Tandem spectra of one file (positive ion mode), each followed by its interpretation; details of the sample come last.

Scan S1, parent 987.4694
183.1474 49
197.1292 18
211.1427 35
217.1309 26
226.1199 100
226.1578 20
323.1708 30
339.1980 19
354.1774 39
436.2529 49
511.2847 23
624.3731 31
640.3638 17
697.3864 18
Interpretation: No confident formula. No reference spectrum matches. Observed at 5.5 min.

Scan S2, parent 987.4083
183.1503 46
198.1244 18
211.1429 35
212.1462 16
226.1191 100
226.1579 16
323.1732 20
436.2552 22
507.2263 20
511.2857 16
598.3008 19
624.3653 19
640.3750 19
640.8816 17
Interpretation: No confident formula. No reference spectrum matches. Observed at 5.4 min.

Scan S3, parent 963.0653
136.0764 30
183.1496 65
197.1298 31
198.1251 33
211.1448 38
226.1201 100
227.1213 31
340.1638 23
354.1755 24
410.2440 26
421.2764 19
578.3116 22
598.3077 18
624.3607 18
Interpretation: Low-mass fragments fit 136.0764 C8H10NO+. Possible markers: 136.0764 (tyrosine immonium). No confident formula. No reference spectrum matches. Observed at 5.4 min.

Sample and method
Source: Homo sapiens
Acquired on: maXis
Material: breast milk
Clinical group: healthy
Extract: methanol-water (4:1)
Method: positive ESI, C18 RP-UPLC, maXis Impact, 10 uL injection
Keywords: breast milk, GNPS, SEED CMI
MassIVE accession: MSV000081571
